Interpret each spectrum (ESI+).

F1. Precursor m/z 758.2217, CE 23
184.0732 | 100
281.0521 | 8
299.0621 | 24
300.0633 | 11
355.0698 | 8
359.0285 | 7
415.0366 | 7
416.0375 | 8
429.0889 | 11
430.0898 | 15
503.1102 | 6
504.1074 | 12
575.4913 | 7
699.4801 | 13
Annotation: Reads as siloxane background ion. Estimated probability 0.95. Retention time: 6.7 min.

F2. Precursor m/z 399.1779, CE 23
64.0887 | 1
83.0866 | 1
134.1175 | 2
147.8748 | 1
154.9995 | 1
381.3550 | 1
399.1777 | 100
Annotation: Ion formula probably C21H28NaO6+. Another ion of the same compound would help confirm this. Retention time: 6.6 min.

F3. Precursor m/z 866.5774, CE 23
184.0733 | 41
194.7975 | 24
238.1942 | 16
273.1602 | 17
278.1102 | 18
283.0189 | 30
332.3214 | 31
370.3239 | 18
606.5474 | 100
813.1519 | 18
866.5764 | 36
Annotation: Ion formula probably C44H85NO13P+. Another ion of the same compound would help confirm this. Retention time: 6.7 min.

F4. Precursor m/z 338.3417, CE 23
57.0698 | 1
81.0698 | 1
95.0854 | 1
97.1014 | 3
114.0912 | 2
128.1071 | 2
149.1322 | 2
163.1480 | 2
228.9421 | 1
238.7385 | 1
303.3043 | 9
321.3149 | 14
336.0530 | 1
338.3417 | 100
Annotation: Tentatively the lipid FA 22:1 amide (C22H43NO, [M+H]+). Estimated probability 0.66. Retention time: 6.7 min.
Assigned peaks: 338.3417 precursor; 321.3149 C22H41O+ (NH3 lost); 303.3043 C22H39+ (H2O + NH3 lost); 163.1480 C12H19+; 149.1322 C11H17+; 128.1071 C7H14NO+; 114.0912 C6H12NO+; 97.1014 C7H13+; 95.0854 C7H11+; 81.0698 C6H9+; 57.0698 C4H9+

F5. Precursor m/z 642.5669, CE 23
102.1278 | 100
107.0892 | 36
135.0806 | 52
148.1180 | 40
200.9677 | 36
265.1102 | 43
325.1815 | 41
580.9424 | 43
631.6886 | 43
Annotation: Ion formula probably C38H76NO6+. This scan alone may not settle the call. Retention time: 6.6 min.

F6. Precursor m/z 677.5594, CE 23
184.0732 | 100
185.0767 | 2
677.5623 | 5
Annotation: Probably SM 32:0;O2, C37H77N2O6P, as [M+H]+. Estimated probability 0.88. Retention time: 6.6 min.
Assigned peaks: 677.5623 precursor; 184.0732 C5H15NO4P+

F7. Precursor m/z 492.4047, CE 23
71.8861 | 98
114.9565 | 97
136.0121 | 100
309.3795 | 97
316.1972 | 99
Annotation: Ion formula probably C30H54NO4+. This scan alone may not settle the call. Some main peaks are unassigned, so the spectrum may be mixed. Retention time: 6.7 min.

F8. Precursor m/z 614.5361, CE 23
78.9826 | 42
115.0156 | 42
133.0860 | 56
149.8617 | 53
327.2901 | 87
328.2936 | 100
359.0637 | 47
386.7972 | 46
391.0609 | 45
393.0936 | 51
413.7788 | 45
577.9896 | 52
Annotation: Ion formula C36H72NO6+; adduct and structure open. This scan alone may not settle the call. Some main peaks are unassigned, so the spectrum may be mixed. Retention time: 6.7 min.

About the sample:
Organism: Homo sapiens
Instrument: Thermo Orbitrap Exploris 240
Time: 72 hours post infection
Treatment: mock infection
Strain: HFF-hTERT fibroblasts
Material: cultured fibroblast cells
Run details: infection status: Uninfected
Dataset: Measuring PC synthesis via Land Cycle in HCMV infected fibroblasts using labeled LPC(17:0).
